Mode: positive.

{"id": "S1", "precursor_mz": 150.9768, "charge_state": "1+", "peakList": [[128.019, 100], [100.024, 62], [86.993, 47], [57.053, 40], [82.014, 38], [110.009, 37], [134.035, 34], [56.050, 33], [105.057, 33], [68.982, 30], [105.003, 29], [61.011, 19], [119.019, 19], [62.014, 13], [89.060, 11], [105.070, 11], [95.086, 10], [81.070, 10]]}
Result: No annotation. Eluted at 21 s.

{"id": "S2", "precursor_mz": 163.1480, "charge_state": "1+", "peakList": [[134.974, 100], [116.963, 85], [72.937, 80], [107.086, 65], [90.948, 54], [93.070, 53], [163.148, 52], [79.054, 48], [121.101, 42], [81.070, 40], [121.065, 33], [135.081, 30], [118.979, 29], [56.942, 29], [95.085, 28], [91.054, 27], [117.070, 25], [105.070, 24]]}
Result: Ion formula probably C12H19+. Some main peaks are unassigned, so the spectrum may be mixed. Eluted at 11 s.

{"id": "S3", "precursor_mz": 76.0757, "peakList": [[58.065, 100, "C3H8N+ loss of H2O"], [59.049, 79, "C3H7O+ loss of NH3"], [76.076, 67, "C3H10NO+ (precursor)"], [58.029, 41], [53.002, 2], [64.981, 1]]}
Result: Tentatively Alaninol, CC(N)CO (C3H9NO, [M+H]+). Eluted at 10 s.
Structure candidates for C3H9NO [M+H]+, most likely first: Alaninol, CC(N)CO 57% | 3-Amino-1-propanol, NCCCO 6% | 1-Amino-2-propanol, CC(O)CN 4% | none of these 33%

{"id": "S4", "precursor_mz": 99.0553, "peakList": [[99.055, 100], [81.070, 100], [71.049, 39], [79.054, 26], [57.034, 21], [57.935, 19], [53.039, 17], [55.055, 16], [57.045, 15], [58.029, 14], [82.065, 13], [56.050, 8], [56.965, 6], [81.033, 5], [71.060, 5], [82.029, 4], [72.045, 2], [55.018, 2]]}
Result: Ion formula probably C4H7N2O+. The call may need more than this one scan. Eluted at 11 s.

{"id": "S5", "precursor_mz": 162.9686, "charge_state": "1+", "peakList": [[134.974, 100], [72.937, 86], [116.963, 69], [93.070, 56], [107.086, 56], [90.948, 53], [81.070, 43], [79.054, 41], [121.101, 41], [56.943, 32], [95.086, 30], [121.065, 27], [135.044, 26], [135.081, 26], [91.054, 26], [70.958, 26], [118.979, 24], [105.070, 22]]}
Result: Mass differences fit CO to 134.974, CO2 to 118.979, CH2O2 to 116.963. Eluted at 11 s.

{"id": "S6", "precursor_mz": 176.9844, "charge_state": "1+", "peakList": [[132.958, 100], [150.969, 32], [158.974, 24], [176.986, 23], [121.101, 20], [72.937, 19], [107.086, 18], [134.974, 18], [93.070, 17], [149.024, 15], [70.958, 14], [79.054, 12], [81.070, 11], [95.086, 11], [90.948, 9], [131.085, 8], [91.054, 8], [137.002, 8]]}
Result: Probably not a sample metabolite as such: iron adduct ion, FeC4H9O4+. Eluted at 11 s.

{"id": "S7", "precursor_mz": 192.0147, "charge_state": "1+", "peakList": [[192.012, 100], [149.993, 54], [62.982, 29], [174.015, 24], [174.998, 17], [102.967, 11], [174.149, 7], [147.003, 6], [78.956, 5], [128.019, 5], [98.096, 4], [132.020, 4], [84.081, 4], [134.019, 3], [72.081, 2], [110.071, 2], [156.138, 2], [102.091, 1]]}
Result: No annotation. Eluted at 17 s.

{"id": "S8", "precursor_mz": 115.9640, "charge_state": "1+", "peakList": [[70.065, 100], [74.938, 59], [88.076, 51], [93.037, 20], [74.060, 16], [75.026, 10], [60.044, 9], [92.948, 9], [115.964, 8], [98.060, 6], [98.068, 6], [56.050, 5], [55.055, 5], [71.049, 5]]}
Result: Not annotated. Eluted at 7 s.

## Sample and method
Organism: Mus musculus
Acquired on: Q Exactive
Preparation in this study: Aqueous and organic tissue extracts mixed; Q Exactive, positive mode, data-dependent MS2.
This injection: extract: aqueous and organic extracts mixed; method: Q Exactive, positive mode, ddMS2; material: oesophagus tissue
Dataset: Mice GIMap Oesophagus Positive
MassIVE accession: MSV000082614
